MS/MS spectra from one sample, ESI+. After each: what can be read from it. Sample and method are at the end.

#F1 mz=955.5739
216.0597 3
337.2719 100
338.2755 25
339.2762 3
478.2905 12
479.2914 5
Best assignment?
Best ion formula, uncertain: C46H89N2O14P2+. Elutes at 5.5 min.

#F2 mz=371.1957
54.0060 6
147.1197 6
175.0150 100
176.0185 9
187.0124 6
229.0602 7 C12H9N2O3+ (C9H18O lost)
231.0803 13
245.9438 8
247.9301 10
259.0706 19 C13H11N2O4+ (C8H16 lost)
288.9802 6
315.1320 25 C17H19N2O4+ (C4H8 lost)
316.1346 15
353.9546 8
Identity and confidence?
Best ion formula, uncertain: C21H27N2O4+. A better scan would help confirm this. Elutes at 5.5 min.

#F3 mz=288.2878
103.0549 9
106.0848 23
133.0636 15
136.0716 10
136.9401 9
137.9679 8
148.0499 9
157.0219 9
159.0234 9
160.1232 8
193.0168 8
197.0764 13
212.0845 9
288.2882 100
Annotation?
Best ion formula, uncertain: C17H38NO2+. A better scan would help confirm this. Elutes at 4.4 min.

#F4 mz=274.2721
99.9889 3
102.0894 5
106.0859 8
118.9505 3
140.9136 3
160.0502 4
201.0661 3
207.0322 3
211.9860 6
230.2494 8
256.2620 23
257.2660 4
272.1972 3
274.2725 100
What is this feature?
Best ion formula, uncertain: C16H36NO2+. Elutes at 4.1 min.

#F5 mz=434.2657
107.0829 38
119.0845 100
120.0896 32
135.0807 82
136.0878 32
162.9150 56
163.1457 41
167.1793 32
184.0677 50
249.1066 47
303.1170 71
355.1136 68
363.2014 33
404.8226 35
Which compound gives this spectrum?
Best ion formula, uncertain: C21H41NO6P+. This ion alone may not settle the call. Much of the strong signal is not assigned to this ion. Elutes at 5.3 min.

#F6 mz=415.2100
107.0857 17 C8H11+
115.0547 13 C9H7+
119.0845 100 C9H11+
119.1371 11
120.0871 12
125.0094 13 C2H5O6+
133.0634 37 C9H9O+
151.0740 12 C9H11O2+
152.9464 11
168.1084 12
287.9945 14
289.1095 13 C16H17O5+ (C8H14O lost)
326.1238 12
331.2137 20
Identity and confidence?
C24H31O6+; most likely C24H30O6 as [M+H]+. No structure assigned. A better scan would help confirm this. Elutes at 5.2 min.
Ranked candidates: 0.12 Dimethyldibenzylidene sorbitol, Cc1ccc(C2OC3COC(c4ccc(C)c(C)c4)OC3C(C(O)CO)O2)cc1C as [M+H]+; 0.11 COCC(Cc1ccc(OC)c(OC)c1)C(COC)Cc1cc(OC)c2c(c1)OCO2 as [M+H-H2O]+; 0.77 something else

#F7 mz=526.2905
105.0687 18 C8H9+
119.0853 32 C9H11+
131.0854 40 C10H11+
159.1120 23
169.1066 17
173.1327 18 C13H17+
184.0722 84
216.0639 25
354.2771 33
385.2704 100
386.2733 29
463.2178 19 C25H36O6P+ (C2H9NO lost)
481.2311 75 C25H38O7P+ (C2H7N lost)
524.2760 21
What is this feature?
Ion formula C27H45NO7P+; adduct and structure open. Elutes at 5.7 min.

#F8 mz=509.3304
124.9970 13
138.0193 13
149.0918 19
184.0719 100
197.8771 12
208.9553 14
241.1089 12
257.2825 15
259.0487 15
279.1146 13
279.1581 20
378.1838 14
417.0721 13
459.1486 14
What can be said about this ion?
Best ion formula, uncertain: C24H50N2O7P+. A better scan would help confirm this. Elutes at 5.3 min.

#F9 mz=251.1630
95.0476 10 C6H7O+ (C9H16O2 lost)
106.0746 3
121.0265 6 C7H5O2+ (C8H18O lost)
139.0375 34 C7H7O3+ (C8H16 lost)
140.0413 8
150.0945 4
177.0889 22 C11H13O2+ (C4H10O lost)
187.0515 3
195.1003 100 C11H15O3+ (C4H8 lost)
196.1026 13
217.1213 4
233.1507 14 C15H21O2+ (H2O lost)
234.1546 4
251.1631 23 precursor
Which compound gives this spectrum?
Likely 3,5-Di-Tert-Butyl-4-Hydroxybenzoic Acid, CC(C)(C)c1cc(C(=O)O)cc(C(C)(C)C)c1O (C15H22O3, [M+H]+). Elutes at 5.1 min.
Ranked candidates for C15H22O3 [M+H]+: 0.70 3,5-Di-Tert-Butyl-4-Hydroxybenzoic Acid, CC(C)(C)c1cc(C(=O)O)cc(C(C)(C)C)c1O; 0.30 something else

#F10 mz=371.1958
133.0615 12 C4H9N2O3+
159.0176 17
184.9586 13
215.0825 70 C12H11N2O2+ (C9H16O2 lost)
235.1235 10 C16H15N2+ (C5H12O4 lost)
237.0997 16 C15H13N2O+ (C6H14O3 lost)
247.9317 12
253.1322 12 C16H17N2O+ (C5H10O3 lost)
271.1428 100 C16H19N2O2+ (C5H8O2 lost)
272.1468 19
273.1492 11
313.9530 10
329.2125 11
371.1945 76 precursor
Best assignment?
C21H27N2O4+; most likely C21H26N2O4 as [M+H]+. No structure assigned. A better scan would help confirm this. Elutes at 4.3 min.

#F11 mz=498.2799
98.9846 12 H4O4P+
124.9978 9 C2H6O4P+
155.0092 20 C3H8O5P+
171.1320 6
173.0184 15
184.0727 96
185.0781 9
239.2339 6 C16H31O+
280.2567 8
313.2714 100 C19H37O3+ (C3H8NO6P lost)
314.2744 22
326.2691 19 C19H36NO3+ (C3H9O6P lost)
327.2688 7
361.2799 8
What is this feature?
Probably LPS 16:0, C22H44NO9P, as [M+H]+. Elutes at 5.7 min.

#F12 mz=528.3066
93.0688 8 C7H9+
95.0865 6 C7H11+
105.0705 6 C8H9+
107.0855 7 C8H11+
117.0702 7 C9H9+
119.0840 10 C9H11+
121.0998 9 C9H13+
133.1002 6 C10H13+
145.1008 7 C11H13+
147.1172 8 C11H15+
159.1154 7 C12H15+
340.2906 11
387.2869 100 C25H39O3+ (C2H8NO4P lost)
388.2925 26
What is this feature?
Best ion formula, uncertain: C27H47NO7P+. Elutes at 5.8 min.

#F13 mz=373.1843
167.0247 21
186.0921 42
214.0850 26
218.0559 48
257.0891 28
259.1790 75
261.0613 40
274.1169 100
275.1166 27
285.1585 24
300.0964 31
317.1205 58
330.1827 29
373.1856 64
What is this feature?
Likely calcium adduct ion: CaC15H31N3O5+. Elutes at 4.1 min.

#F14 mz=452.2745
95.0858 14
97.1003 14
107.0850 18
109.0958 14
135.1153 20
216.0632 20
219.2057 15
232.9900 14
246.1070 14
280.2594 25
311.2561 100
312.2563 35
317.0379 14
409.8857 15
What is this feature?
Ion formula C21H43NO7P+; adduct and structure open. A better scan would help confirm this. Elutes at 5.2 min.

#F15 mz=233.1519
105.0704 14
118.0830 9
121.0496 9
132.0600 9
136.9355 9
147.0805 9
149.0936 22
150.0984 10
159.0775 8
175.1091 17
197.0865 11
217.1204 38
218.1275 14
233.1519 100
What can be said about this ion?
Ion formula C15H21O2+; adduct and structure open. A better scan would help confirm this. Elutes at 5.1 min.

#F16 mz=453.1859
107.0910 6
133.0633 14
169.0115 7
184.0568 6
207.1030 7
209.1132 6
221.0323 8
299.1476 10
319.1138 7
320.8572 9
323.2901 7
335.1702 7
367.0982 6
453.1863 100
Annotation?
Best ion formula, uncertain: C24H30NaO7+. A better scan would help confirm this. Elutes at 4.5 min.

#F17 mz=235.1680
95.0472 4
105.0718 3
107.0479 3
115.0522 3
123.0435 4 C7H7O2+ (C8H16 lost)
131.0827 4
135.0424 8 C8H7O2+ (C7H16 lost)
149.0590 3
163.0748 8 C10H11O2+ (C5H12 lost)
179.1057 100 C11H15O2+ (C4H8 lost)
180.1096 11
181.1093 3
219.1390 7 C14H19O2+ (CH4 lost)
235.1681 80 precursor
Identity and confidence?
Likely 3,5-Ditert-butyl-4-hydroxybenzaldehyde, CC(C)(C)c1cc(C=O)cc(C(C)(C)C)c1O (C15H22O2, [M+H]+). Elutes at 6.1 min.
Ranked candidates for C15H22O2 [M+H]+: 0.86 3,5-Ditert-butyl-4-hydroxybenzaldehyde, CC(C)(C)c1cc(C=O)cc(C(C)(C)C)c1O; 0.05 3,5-Di-tert-butylsalicylaldehyde, CC(C)(C)c1cc(C=O)c(O)c(C(C)(C)C)c1; 0.09 something else

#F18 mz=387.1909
129.0671 3
147.1145 3
175.0141 100 C6H8O4P+
176.0185 8
181.0255 2
193.0250 6 C6H10O5P+ (C13H22O lost)
227.0438 11 C10H12O4P+ (C9H20O2 lost)
231.0761 13 C10H16O4P+ (C9H16O2 lost)
275.0670 13 C11H16O6P+ (C8H16 lost)
276.0639 3
331.1287 48 C15H24O6P+ (C4H8 lost)
332.1319 8
387.1913 3 precursor
Identity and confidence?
Best ion formula, uncertain: C19H32O6P+. Elutes at 4.8 min.
Ranked candidates for C19H31O6P [M+H]+: 0.18 CC(C)(C)c1ccc(OP2(=O)OCC(CO)(CO)CO2)c(C(C)(C)C)c1 (in silico); 0.82 something else

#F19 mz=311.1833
111.0414 17
127.0802 7
137.1333 7 C10H17+ (C7H10O5 lost)
153.0528 37 C8H9O3+ (C9H18O2 lost)
163.1405 8
181.1246 8
191.1088 16
209.1147 100 C12H17O3+ (C5H10O2 lost)
210.1194 36
219.0988 7
225.0367 8
230.1344 7
237.1091 24 C13H17O4+ (C4H10O lost)
238.1116 13
Best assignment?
C17H27O5+; most likely C17H26O5 as [M+H]+. No structure assigned. A better scan would help confirm this. Elutes at 4.4 min.

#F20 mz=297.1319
103.0541 7 C8H7+ (C7H14O6 lost)
105.0693 32 C8H9+ (C7H12O6 lost)
107.0835 7 C8H11+ (C7H10O6 lost)
123.0796 8 C8H11O+ (C7H10O5 lost)
133.0643 100 C9H9O+ (C6H12O5 lost)
134.0668 13
139.0650 3
139.9995 3
140.9939 3
144.9965 3
158.1547 3
220.9965 3
235.1245 3
237.1129 3
Best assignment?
C15H21O6+; most likely C15H20O6 as [M+H]+. No structure assigned. Elutes at 4.5 min.

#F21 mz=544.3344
95.0891 10
104.1065 40 C5H14NO+
125.0982 8
140.0709 9 C7H10NO2+
140.1737 11
146.9797 16
184.0706 37
229.0171 9
302.1776 8
339.2865 18
485.2617 100 C23H43NaO7P+ (C3H9N lost)
486.2609 21 C22H42NNaO7P+ (C4H10 lost)
487.2653 9
544.3333 30 precursor
What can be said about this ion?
A weak lead: LPC 18:1, C26H52NO7P, [M+Na]+. Elutes at 6.2 min.

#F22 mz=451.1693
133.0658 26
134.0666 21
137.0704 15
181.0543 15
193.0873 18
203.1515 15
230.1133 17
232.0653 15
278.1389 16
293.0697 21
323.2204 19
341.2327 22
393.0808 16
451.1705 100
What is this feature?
Best ion formula, uncertain: C24H28NaO7+. This ion alone may not settle the call. Much of the strong signal is not assigned to this ion. Elutes at 4.1 min.

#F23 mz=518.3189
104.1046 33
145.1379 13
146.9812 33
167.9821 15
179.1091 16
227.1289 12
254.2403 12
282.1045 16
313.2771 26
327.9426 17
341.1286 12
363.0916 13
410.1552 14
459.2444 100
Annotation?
Ion formula C24H50NNaO7P+; adduct and structure open. A better scan would help confirm this. Elutes at 5.9 min.

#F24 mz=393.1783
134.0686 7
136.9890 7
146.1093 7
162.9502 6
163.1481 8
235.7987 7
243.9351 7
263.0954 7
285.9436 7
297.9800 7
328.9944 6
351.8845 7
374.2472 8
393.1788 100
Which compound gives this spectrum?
Best ion formula, uncertain: C21H26N2NaO4+. This ion alone may not settle the call. Elutes at 5.5 min.

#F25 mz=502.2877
120.9643 11
133.0602 12 C7H10NaO+
136.1180 16
176.9891 11
184.0795 11
195.0003 27
317.0980 12
339.2864 39
379.2820 18 C21H40NaO4+ (C2H6NO3P lost)
441.2323 16 C21H39NaO6P+ (C2H7NO lost)
459.2460 100 C21H41NaO7P+ (C2H5N lost)
460.2455 38 C20H40NNaO7P+ (C3H6 lost)
475.2139 17
502.2905 11 precursor
What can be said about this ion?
Probably LPE 18:1, C23H46NO7P, as [M+Na]+. Elutes at 6.1 min.

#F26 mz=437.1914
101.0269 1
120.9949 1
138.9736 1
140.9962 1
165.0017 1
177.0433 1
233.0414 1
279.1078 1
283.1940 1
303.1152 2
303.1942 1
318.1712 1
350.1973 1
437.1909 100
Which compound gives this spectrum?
Best ion formula, uncertain: C24H30NaO6+. A better scan would help confirm this. Elutes at 4.7 min.

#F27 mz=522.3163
104.1053 17 C5H14NO+
107.9464 5
124.9985 12 C2H6O4P+
128.0613 6
157.0941 8
184.0721 100
185.0767 11
216.0630 5
337.2077 6
339.2844 6 C21H39O3+ (C4H10NO5P lost)
340.2398 7
359.2382 7
433.2323 7 C21H38O7P+ (C4H11NO lost)
520.3406 7
What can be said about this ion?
Best ion formula, uncertain: C25H49NO8P+. Elutes at 5.7 min.

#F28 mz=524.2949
95.0853 7 C7H11+
121.1013 5 C9H13+
135.1143 10
149.1314 7 C11H17+
173.0208 8
247.2399 5 C18H31+
265.2482 5
339.2872 100 C21H39O3+ (C3H8NO6P lost)
340.2921 18
341.2910 6
352.2794 6
363.2895 6 C23H39O3+ (CH8NO6P lost)
387.2859 16
483.2430 5
What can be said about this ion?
A weak lead: LPS 18:1, C24H46NO9P, [M+H]+. A better scan would help confirm this. Elutes at 5.8 min.

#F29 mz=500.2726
119.0839 28
120.9658 30
161.1329 23 C12H17+
176.9916 20 C3H7NaO5P+
195.0053 17
203.1786 21
337.2713 60
338.2734 18
339.2510 29
361.2711 66 C21H38NaO3+ (C2H6NO4P lost)
439.2217 23 C21H37NaO6P+ (C2H7NO lost)
457.2297 100 C21H39NaO7P+ (C2H5N lost)
458.2305 42
459.2056 18
Identity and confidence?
Probably LPE 18:2, C23H44NO7P, as [M+Na]+. Elutes at 5.6 min.

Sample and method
Organism or sample type: Homo sapiens
Acquired on: maXis
This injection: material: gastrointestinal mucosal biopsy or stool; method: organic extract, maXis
Dataset: Human dataset
